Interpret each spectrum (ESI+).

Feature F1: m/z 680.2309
149.0228 = 999 C8H5O3+, 193.0488 = 777 C10H9O4+, 199.0746 = 166 C13H11O2+, 217.0852 = 145 C13H13O3+, 235.0953 = 43 C13H15O4+,
237.0749 = 62 C12H13O5+, 261.1114 = 67 C15H17O4+, 341.0634 = 103 C18H13O7+, 359.0740 = 92 C18H15O8+, 385.0900 = 181 C20H17O8+,
403.1008 = 151 C20H19O9+, 429.1161 = 167 C22H21O9+, 577.1312 = 167 C30H25O12+, 619.1776 = 59 C33H31O12+ (C2H7NO lost), 663.2042 = 714 C35H35O13+ (NH3 lost),
680.2401 = 83
Which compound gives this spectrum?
C35H38NO13+; most likely C35H34O13 as [M+NH4]+. No structure assigned. (p = 0.78). Elutes at 675 s.

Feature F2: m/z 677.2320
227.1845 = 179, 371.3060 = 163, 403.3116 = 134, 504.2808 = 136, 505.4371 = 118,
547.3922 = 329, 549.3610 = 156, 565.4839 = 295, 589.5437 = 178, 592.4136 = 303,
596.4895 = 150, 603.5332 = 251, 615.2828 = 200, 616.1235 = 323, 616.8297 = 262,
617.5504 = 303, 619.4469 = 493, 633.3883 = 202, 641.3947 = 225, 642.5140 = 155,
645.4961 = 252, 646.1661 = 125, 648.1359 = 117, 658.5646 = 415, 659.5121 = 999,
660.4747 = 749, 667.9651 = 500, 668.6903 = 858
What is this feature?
Best ion formula, uncertain: C35H37N2O12+. Another ion of the same compound would help confirm this. Some main peaks are unassigned, so the spectrum may be mixed. Elutes at 680 s.

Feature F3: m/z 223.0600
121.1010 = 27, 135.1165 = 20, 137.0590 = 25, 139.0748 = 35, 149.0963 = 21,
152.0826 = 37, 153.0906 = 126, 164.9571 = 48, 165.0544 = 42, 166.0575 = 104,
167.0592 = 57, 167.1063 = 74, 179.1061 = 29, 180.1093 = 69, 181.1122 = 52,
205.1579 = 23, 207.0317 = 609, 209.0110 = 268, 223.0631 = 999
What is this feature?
Reads as siloxane background ion. (p = 0.95). Elutes at 683 s.

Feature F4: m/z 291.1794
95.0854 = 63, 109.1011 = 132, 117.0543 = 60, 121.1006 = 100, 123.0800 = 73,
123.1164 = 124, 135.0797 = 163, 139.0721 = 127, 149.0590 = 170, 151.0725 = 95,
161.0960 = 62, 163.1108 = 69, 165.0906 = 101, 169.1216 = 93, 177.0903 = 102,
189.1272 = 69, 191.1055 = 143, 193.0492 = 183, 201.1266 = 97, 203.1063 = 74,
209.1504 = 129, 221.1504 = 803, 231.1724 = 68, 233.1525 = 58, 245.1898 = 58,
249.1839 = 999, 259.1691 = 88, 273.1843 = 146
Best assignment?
Low-mass fragments fit 123.1164 C9H15+, 117.0543 C5H9O3+, 109.1011 C8H13+, 95.0854 C7H11+. Formula candidates: C15H23N4O2+ (74% of fragment height). Elutes at 685 s.

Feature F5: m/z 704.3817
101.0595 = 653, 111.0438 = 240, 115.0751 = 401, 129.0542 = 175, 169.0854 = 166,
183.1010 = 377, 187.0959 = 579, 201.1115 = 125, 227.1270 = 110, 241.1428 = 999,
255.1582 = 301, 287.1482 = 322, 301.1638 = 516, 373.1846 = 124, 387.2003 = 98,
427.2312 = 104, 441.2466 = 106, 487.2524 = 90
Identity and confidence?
Low-mass fragments fit 101.0595 C5H9O2+. Formula candidates: C34H58NO14+ (100% of fragment height). Elutes at 691 s.

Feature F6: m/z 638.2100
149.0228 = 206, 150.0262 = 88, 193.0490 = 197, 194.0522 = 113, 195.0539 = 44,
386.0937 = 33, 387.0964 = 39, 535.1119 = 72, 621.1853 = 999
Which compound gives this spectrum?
Precursor loses NH3 to 621.1853. Formula candidates: C35H32N3O9+ (91% of fragment height); C30H35F3N3O7S+ (100% of fragment height). If C35H32N3O9+: main product ions: 621.1853 C35H29N2O9+, 535.1119 C30H19N2O8+, 193.0490 C10H9O4+, 149.0228 C8H5O3+. Elutes at 696 s.

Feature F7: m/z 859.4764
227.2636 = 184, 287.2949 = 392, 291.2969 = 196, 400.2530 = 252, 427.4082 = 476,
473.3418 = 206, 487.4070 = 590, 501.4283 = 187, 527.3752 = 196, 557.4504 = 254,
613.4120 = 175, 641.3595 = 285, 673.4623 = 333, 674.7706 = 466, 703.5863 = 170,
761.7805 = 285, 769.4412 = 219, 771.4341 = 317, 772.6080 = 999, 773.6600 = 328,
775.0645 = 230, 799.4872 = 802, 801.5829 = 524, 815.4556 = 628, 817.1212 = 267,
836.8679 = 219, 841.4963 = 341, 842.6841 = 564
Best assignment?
Best ion formula, uncertain: C42H71N2O16+. Another ion of the same compound would help confirm this. Elutes at 703 s.

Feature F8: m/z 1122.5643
287.1130 = 222 C13H19O7+, 301.1717 = 90, 473.2022 = 330 C22H33O11+, 487.2958 = 246 C36H39O+, 659.3641 = 299 C33H55O13+,
673.4277 = 788 C39H61O9+, 787.4833 = 38, 801.4708 = 88, 845.5199 = 135, 859.5107 = 999,
860.1552 = 35, 987.5682 = 241, 1045.6415 = 449
Annotation?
Best ion formula, uncertain: C53H88NO24+. (p = 0.55). Elutes at 705 s.

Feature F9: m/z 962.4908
101.0595 = 34, 111.0438 = 185 C6H7O2+, 129.0542 = 79 C6H9O3+, 169.0854 = 222 C9H13O3+, 183.1010 = 67 C10H15O3+,
187.0958 = 999 C9H15O4+, 201.1114 = 119 C10H17O4+, 227.1270 = 205 C12H19O4+, 241.1427 = 306 C13H21O4+, 245.1373 = 60 C12H21O5+,
355.1739 = 43 C18H27O7+, 373.1844 = 545 C18H29O8+, 387.2002 = 112 C19H31O8+, 413.2150 = 57 C21H33O8+, 427.2307 = 135 C22H35O8+,
501.2309 = 41 C24H37O11+, 559.2729 = 153 C27H43O12+, 573.2861 = 41 C28H45O12+, 613.3189 = 40, 745.3597 = 36,
945.4659 = 37
Best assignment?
C46H76NO20+; most likely C46H72O20 as [M+NH4]+. No structure assigned. (p = 0.87). Elutes at 709 s.

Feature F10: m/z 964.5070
101.0595 = 483 C5H9O2+, 111.0438 = 178 C6H7O2+, 115.0751 = 999 C6H11O2+, 129.0542 = 121 C6H9O3+, 169.0854 = 95 C9H13O3+,
183.1010 = 246 C10H15O3+, 187.0959 = 320 C9H15O4+, 201.1115 = 189 C10H17O4+, 241.1428 = 311 C13H21O4+, 255.1583 = 188 C14H23O4+,
287.1482 = 120 C14H23O6+, 301.1638 = 511 C15H25O6+, 315.1793 = 185 C16H27O6+, 373.1846 = 54 C18H29O8+, 387.2003 = 87 C19H31O8+,
441.2472 = 37, 487.2525 = 58 C24H39O10+, 501.2695 = 42 C25H41O10+
What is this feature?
Best ion formula, uncertain: C46H78NO20+. (p = 0.58). Elutes at 712 s.

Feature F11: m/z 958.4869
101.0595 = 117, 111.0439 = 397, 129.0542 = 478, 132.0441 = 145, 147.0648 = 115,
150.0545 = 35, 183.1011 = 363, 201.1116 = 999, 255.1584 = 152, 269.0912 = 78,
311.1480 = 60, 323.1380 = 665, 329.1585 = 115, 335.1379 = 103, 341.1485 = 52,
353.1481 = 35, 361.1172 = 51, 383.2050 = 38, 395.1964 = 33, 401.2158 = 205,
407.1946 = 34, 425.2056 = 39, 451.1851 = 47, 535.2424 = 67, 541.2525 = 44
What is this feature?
Low-mass fragments fit 111.0439 C6H7O2+, 101.0595 C5H9O2+. Elutes at 714 s.

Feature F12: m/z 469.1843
149.0233 = 943 C8H5O3+, 150.0266 = 42, 167.0339 = 42 C8H7O4+, 199.0753 = 87 C13H11O2+, 217.0859 = 541 C13H13O3+,
218.0892 = 39, 235.0964 = 333 C13H15O4+, 253.1069 = 39, 297.0393 = 41 C16H9O6+, 303.1591 = 61 C18H23O4+,
383.1123 = 999 C21H19O7+ (C5H10O lost), 384.1154 = 116, 401.1228 = 33, 469.1856 = 655 C26H29O8+ precursor
What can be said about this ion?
Best ion formula, uncertain: C26H29O8+. (p = 0.58). Elutes at 717 s.

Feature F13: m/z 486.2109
149.0229 = 359 C8H5O3+, 199.0746 = 65 C13H11O2+, 217.0853 = 180 C13H13O3+, 235.0959 = 335 C13H15O4+, 303.1581 = 65 C18H23O4+,
383.1115 = 902 C21H19O7+, 469.1847 = 999 C26H29O8+ (NH3 lost)
What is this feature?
C26H32NO8+; most likely C26H28O8 as [M+NH4]+. No structure assigned. (p = 0.79). Elutes at 719 s.
Ranked candidates for C26H28O8 [M+NH4]+: 18% CC1(C)COC(=O)c2ccc(cc2)C(=O)OCC(C)(C)COC(=O)c2ccc(cc2)C(=O)OC1; 18% CC1(C)COC(=O)c2cccc(c2)C(=O)OCC(C)(C)COC(=O)c2cccc(c2)C(=O)OC1; 17% CC1(C)COC(=O)c2ccccc2C(=O)OCC(C)(C)COC(=O)c2ccccc2C(=O)OC1; 4% O=C1OCCCCCOC(=O)c2ccc(cc2)C(=O)OCCCCCOC(=O)c2ccc1cc2; 43% something else

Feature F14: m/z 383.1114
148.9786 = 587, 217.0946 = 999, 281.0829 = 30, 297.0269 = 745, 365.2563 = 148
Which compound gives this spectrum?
Formula candidates: C19H19ClF3N2O+ (62% of fragment height). Elutes at 724 s.

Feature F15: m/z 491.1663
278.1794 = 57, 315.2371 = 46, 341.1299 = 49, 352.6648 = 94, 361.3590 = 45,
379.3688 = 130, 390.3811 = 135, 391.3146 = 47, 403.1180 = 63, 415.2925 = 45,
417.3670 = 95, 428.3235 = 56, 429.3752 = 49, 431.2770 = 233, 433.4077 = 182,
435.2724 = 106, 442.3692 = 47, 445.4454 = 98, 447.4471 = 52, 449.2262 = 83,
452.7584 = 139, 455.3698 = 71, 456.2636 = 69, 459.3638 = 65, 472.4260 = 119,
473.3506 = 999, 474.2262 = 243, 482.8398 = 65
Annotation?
Best ion formula, uncertain: C26H28NaO8+. Another ion of the same compound would help confirm this. Elutes at 729 s.

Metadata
Source: Homo sapiens
MS platform: LTQ Orbitrap Velos
Study design: Lipidomics of primary human lung fibroblasts infected with recombinant MERS coronavirus (icMERS-CoV) or mock-infected, sampled over a 0 to 48 h time course. The design aims to capture host lipid responses to infection.
Material: primary lung fibroblasts
Treatment: icMERS-CoV infection
Time: 0 h
Method: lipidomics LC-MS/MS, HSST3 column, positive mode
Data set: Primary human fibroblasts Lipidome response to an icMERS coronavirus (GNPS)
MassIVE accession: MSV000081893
